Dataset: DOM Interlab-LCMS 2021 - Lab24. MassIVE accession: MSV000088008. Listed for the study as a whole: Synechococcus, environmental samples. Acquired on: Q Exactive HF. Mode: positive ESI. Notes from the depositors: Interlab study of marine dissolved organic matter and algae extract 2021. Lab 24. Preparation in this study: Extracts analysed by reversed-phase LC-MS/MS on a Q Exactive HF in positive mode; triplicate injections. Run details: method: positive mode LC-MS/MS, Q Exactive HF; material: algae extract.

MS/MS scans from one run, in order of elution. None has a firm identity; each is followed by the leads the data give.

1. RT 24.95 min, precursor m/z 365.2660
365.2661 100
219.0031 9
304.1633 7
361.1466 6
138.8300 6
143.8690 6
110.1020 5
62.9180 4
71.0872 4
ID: Ion formula probably C20H38NaO4+. Another ion of the same compound would help confirm this.

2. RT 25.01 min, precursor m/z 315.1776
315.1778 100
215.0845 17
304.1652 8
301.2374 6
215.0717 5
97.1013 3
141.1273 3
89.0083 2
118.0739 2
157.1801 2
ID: Fragments with one fitting formula: 141.1273 C9H17O+, 97.1013 C7H13+.

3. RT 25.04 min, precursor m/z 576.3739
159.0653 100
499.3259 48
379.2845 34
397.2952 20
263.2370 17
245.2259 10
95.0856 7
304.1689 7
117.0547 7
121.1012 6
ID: Tentatively 2,3-diacetyloxypropyl 9,10-diacetyloxyoctadecanoate, CCCCCCCCC(OC(C)=O)C(CCCCCCCC(=O)OCC(COC(C)=O)OC(C)=O)OC(C)=O or a related isomer (C29H50O10, [M+NH4]+). (p = 0.52).
Candidates for C29H50O10 [M+NH4]+, with the chance of each: 2,3-diacetyloxypropyl 9,10-diacetyloxyoctadecanoate, CCCCCCCCC(OC(C)=O)C(CCCCCCCC(=O)OCC(COC(C)=O)OC(C)=O)OC(C)=O (30%); 1,3-diacetyloxypropan-2-yl 9,10-diacetyloxyoctadecanoate, CCCCCCCCC(OC(C)=O)C(CCCCCCCC(=O)OC(COC(C)=O)COC(C)=O)OC(C)=O (6%); none of these (64%)
Peak formulas, by exact mass: m/z 95.0856 C7H11+; m/z 117.0547 C5H9O3+; m/z 159.0653 C7H11O4+; m/z 245.2259 C18H29+; m/z 263.2370 C18H31O+; m/z 304.1689 C21H22NO+; m/z 379.2845 C23H39O4+ (C6H15NO6 lost); m/z 397.2952 C23H41O5+ (C6H13NO5 lost); m/z 499.3259 C27H47O8+ (C2H7NO2 lost)

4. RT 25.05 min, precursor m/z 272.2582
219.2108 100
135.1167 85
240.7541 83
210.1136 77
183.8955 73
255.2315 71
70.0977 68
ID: The ion is C16H34NO2+.

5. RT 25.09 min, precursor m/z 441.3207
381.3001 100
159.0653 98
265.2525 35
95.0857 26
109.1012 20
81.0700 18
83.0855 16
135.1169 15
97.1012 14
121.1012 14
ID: Likely formula C25H44O6 ([M+H]+, ion C25H45O6+). (p = 0.96).
Peak formulas, by exact mass: m/z 81.0700 C6H9+; m/z 83.0855 C6H11+; m/z 95.0857 C7H11+; m/z 97.1012 C7H13+; m/z 109.1012 C8H13+; m/z 135.1169 C10H15+; m/z 159.0653 C7H11O4+; m/z 265.2525 C18H33O+ (C7H12O5 lost); m/z 381.3001 C23H41O4+ (C2H4O2 lost)

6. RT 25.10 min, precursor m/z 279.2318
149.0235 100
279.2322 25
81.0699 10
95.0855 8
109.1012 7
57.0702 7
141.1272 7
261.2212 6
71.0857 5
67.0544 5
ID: The ion is C18H31O2+. Some main peaks are unassigned, so the spectrum may be mixed.

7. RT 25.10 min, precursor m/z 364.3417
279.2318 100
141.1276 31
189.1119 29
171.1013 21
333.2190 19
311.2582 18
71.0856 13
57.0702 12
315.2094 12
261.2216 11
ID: Ion formula probably C20H46NO4+. This spectrum alone may not be enough to confirm it. Some main peaks are unassigned, so the spectrum may be mixed.

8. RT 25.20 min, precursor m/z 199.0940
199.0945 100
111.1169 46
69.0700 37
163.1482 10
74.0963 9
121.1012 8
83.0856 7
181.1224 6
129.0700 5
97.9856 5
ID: Ion formula probably C8H16NaO4+. (p = 0.68).
Peak formulas, by exact mass: m/z 69.0700 C5H9+ (C3H7NaO4 lost); m/z 83.0856 C6H11+ (C2H5NaO4 lost); m/z 199.0945 precursor

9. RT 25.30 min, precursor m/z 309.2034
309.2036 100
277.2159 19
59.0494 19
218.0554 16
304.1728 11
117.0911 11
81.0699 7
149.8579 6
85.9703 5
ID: The ion is C16H30NaO4+. Another ion of the same compound would help confirm this.

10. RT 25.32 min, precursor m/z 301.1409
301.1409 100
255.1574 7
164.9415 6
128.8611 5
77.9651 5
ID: Ion formula probably C16H22NaO4+.

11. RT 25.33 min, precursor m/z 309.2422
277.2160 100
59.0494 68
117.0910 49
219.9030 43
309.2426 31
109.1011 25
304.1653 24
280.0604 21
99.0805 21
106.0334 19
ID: Ion formula probably C19H33O3+. (p = 0.67).
Peak formulas, by exact mass: m/z 59.0494 C3H7O+; m/z 99.0805 C6H11O+; m/z 109.1011 C8H13+; m/z 117.0910 C6H13O2+ (C13H20O lost); m/z 277.2160 C18H29O2+ (CH4O lost); m/z 309.2426 precursor

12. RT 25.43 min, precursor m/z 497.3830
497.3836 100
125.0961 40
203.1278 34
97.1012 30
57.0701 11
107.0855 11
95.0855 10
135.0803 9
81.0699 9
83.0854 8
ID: Ion formula probably C29H53O6+.
Peak formulas, by exact mass: m/z 57.0701 C4H9+; m/z 81.0699 C6H9+; m/z 83.0854 C6H11+; m/z 95.0855 C7H11+; m/z 97.1012 C7H13+; m/z 107.0855 C8H11+; m/z 125.0961 C8H13O+; m/z 135.0803 C9H11O+; m/z 203.1278 C10H19O4+; m/z 497.3836 precursor

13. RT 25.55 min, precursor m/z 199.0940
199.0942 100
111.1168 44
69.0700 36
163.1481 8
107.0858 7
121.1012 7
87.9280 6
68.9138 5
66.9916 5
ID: Ion formula probably C8H16NaO4+. (p = 0.68).
Peak formulas, by exact mass: m/z 69.0700 C5H9+ (C3H7NaO4 lost); m/z 107.0858 C8H11+ (H5NaO4 lost); m/z 199.0942 precursor

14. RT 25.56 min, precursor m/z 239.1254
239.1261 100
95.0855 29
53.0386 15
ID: Likely formula C11H20O4 ([M+Na]+, ion C11H20NaO4+). Another ion of the same compound would help confirm this. (p = 0.89).
Peak formulas, by exact mass: m/z 53.0386 C4H5+ (C7H15NaO4 lost); m/z 95.0855 C7H11+ (C4H9NaO4 lost); m/z 239.1261 precursor

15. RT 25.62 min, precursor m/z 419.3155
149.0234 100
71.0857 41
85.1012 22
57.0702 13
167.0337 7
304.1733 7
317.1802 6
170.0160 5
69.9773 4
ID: Tentative formulas, best first: C26H43O4+, score 0.89. If C26H43O4+: assigned ions: 167.0337 C8H7O4+, 149.0234 C8H5O3+, 85.1012 C6H13+, 71.0857 C5H11+, 57.0702 C4H9+.

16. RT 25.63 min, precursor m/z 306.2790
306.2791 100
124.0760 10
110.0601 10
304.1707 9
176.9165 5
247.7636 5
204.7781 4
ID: [M+H]+ of C20H35NO; probably 4-(tetradecylamino)phenol, CCCCCCCCCCCCCCNc1ccc(O)cc1 or a near isomer.

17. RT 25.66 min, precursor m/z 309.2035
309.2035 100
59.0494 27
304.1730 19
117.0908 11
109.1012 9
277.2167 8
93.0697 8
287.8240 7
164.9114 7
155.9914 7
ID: [M+Na]+ of C16H30O4; best candidate, uncertain: 2,2,4-Trimethyl-1,3-pentadienol diisobutyrate, CC(C)C(=O)OCC(C)(C)C(OC(=O)C(C)C)C(C)C. Another ion of the same compound would help confirm this. (p = 0.62).
Peak formulas, by exact mass: m/z 59.0494 C3H7O+; m/z 93.0697 C7H9+; m/z 109.1012 C8H13+; m/z 117.0908 C6H13O2+ (C10H17NaO2 lost); m/z 309.2035 precursor

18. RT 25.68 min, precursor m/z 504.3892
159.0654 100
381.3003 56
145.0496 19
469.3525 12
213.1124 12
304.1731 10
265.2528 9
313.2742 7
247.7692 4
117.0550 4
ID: Tentative formulas, best first: C27H54NO7+, score 0.54. If C27H54NO7+: fragment formulas: 469.3525 C27H49O6+, 313.2742 C19H37O3+, 265.2528 C18H33O+, 213.1124 C11H17O4+, 159.0654 C7H11O4+, 145.0496 C6H9O4+. Losses from the precursor: H2O + NH3 to 469.3525.

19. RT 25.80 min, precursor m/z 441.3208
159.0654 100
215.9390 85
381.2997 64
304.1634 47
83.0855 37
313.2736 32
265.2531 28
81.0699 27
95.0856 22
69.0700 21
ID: Ion formula probably C25H45O6+.
Peak formulas, by exact mass: m/z 69.0700 C5H9+; m/z 81.0699 C6H9+; m/z 83.0855 C6H11+; m/z 95.0856 C7H11+; m/z 159.0654 C7H11O4+; m/z 265.2531 C18H33O+ (C7H12O5 lost); m/z 313.2736 C19H37O3+ (C6H8O3 lost); m/z 381.2997 C23H41O4+ (C2H4O2 lost)

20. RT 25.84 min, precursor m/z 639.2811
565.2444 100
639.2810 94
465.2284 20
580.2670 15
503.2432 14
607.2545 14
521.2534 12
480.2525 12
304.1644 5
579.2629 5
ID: Ion formula probably C36H39N4O7+. (p = 0.61).
Peak formulas, by exact mass: m/z 565.2444 C33H33N4O5+ (C3H6O2 lost); m/z 580.2670 C34H36N4O5+•; m/z 607.2545 C35H35N4O6+ (CH4O lost); m/z 639.2810 precursor

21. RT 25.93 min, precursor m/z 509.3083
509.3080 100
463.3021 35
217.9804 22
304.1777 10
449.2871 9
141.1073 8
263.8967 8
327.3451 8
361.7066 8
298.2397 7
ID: The ion is C26H46NaO8+. A better scan would help confirm this.

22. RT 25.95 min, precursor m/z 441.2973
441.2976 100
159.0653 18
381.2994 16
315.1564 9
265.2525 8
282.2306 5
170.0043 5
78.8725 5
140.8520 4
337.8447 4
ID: Tentatively Diisononyl phthalate, CC(C)CCCCCCOC(=O)c1ccccc1C(=O)OCCCCCCC(C)C or a related isomer (C26H42O4, [M+Na]+). Another ion of the same compound would help confirm this. (p = 0.54).
Peak formulas, by exact mass: m/z 159.0653 C7H11O4+; m/z 265.2525 C18H33O+ (C8H9NaO3 lost); m/z 315.1564 C17H24NaO4+ (C9H18 lost); m/z 381.2994 C23H41O4+ (C3HNa lost); m/z 441.2976 precursor

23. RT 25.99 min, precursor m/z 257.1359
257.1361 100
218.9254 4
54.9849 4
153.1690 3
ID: Ion formula probably C11H22NaO5+. A better scan would help confirm this.

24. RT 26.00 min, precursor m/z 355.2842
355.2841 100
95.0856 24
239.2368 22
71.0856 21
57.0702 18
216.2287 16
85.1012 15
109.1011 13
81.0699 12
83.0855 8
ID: The ion is C21H39O4+. (p = 1.00).
Peak formulas, by exact mass: m/z 57.0702 C4H9+; m/z 71.0856 C5H11+; m/z 81.0699 C6H9+; m/z 83.0855 C6H11+; m/z 85.1012 C6H13+; m/z 95.0856 C7H11+; m/z 109.1011 C8H13+; m/z 239.2368 C16H31O+ (C5H8O3 lost); m/z 355.2841 precursor

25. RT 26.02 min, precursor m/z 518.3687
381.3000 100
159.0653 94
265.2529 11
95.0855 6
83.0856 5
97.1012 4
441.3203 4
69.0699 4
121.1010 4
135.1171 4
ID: Tentatively 2,3-diacetyloxypropyl 9-acetyloxyoctadecanoate, CCCCCCCCCC(CCCCCCCC(=O)OCC(COC(C)=O)OC(C)=O)OC(C)=O or a related isomer (C27H48O8, [M+NH4]+). (p = 0.52).
Candidates for C27H48O8 [M+NH4]+, with the chance of each: 2,3-diacetyloxypropyl 12-acetyloxyoctadecanoate, CCCCCCC(CCCCCCCCCCC(=O)OCC(COC(C)=O)OC(C)=O)OC(C)=O (30%); 1,3-diacetyloxypropan-2-yl 12-acetyloxyoctadecanoate, CCCCCCC(CCCCCCCCCCC(=O)OC(COC(C)=O)COC(C)=O)OC(C)=O (7%); CCCCCCCC(CCCCCCCCCC(=O)OCC(COC(C)=O)OC(C)=O)OC(C)=O (6%); 2,3-diacetyloxypropyl 9-acetyloxyoctadecanoate, CCCCCCCCCC(CCCCCCCC(=O)OCC(COC(C)=O)OC(C)=O)OC(C)=O (4%); 1,3-diacetyloxypropan-2-yl 10-acetyloxyoctadecanoate, CCCCCCCCC(CCCCCCCCC(=O)OC(COC(C)=O)COC(C)=O)OC(C)=O (3%); none of these (50%)
Peak formulas, by exact mass: m/z 83.0856 C6H11+; m/z 95.0855 C7H11+; m/z 97.1012 C7H13+; m/z 159.0653 C7H11O4+; m/z 265.2529 C18H33O+; m/z 381.3000 C23H41O4+ (C4H11NO4 lost)

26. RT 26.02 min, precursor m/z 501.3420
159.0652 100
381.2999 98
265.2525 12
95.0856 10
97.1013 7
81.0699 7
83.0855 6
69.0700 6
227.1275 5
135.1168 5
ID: Likely formula C27H48O8 ([M+H]+, ion C27H49O8+). (p = 0.97).
Candidates for C27H48O8 [M+H]+, with the chance of each: 2,3-diacetyloxypropyl 12-acetyloxyoctadecanoate, CCCCCCC(CCCCCCCCCCC(=O)OCC(COC(C)=O)OC(C)=O)OC(C)=O (30%); CCCCCCCC(CCCCCCCCCC(=O)OCC(COC(C)=O)OC(C)=O)OC(C)=O (8%); 1,3-diacetyloxypropan-2-yl 12-acetyloxyoctadecanoate, CCCCCCC(CCCCCCCCCCC(=O)OC(COC(C)=O)COC(C)=O)OC(C)=O (5%); none of these (57%)
Peak formulas, by exact mass: m/z 69.0700 C5H9+; m/z 81.0699 C6H9+; m/z 83.0855 C6H11+; m/z 95.0856 C7H11+; m/z 97.1013 C7H13+; m/z 135.1168 C10H15+; m/z 159.0652 C7H11O4+; m/z 227.1275 C12H19O4+; m/z 265.2525 C18H33O+; m/z 381.2999 C23H41O4+ (C4H8O4 lost)

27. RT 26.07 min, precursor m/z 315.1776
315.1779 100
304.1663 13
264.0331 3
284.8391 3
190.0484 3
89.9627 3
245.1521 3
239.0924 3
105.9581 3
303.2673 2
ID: Ion formula probably C14H28NaO6+.

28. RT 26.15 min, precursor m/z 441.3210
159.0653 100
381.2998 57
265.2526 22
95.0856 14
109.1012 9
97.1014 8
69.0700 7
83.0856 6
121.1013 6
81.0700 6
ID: Likely formula C25H44O6 ([M+H]+, ion C25H45O6+). (p = 0.95).
Peak formulas, by exact mass: m/z 69.0700 C5H9+; m/z 81.0700 C6H9+; m/z 83.0856 C6H11+; m/z 95.0856 C7H11+; m/z 97.1014 C7H13+; m/z 109.1012 C8H13+; m/z 159.0653 C7H11O4+; m/z 265.2526 C18H33O+ (C7H12O5 lost); m/z 381.2998 C23H41O4+ (C2H4O2 lost)

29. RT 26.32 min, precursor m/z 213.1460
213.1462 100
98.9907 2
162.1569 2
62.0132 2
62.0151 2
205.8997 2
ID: The ion is C10H22NaO3+. Another ion of the same compound would help confirm this.

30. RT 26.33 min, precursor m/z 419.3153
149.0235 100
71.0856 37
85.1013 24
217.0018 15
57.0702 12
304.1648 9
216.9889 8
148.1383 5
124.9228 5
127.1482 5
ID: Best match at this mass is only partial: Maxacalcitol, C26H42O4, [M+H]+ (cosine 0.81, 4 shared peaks). Tentative formulas, best first: C26H43O4+, score 0.75. Top candidate: [M+H]+ of C26H42O4. If C26H43O4+: main product ions: 149.0235 C8H5O3+, 127.1482 C9H19+, 85.1013 C6H13+, 71.0856 C5H11+, 57.0702 C4H9+.
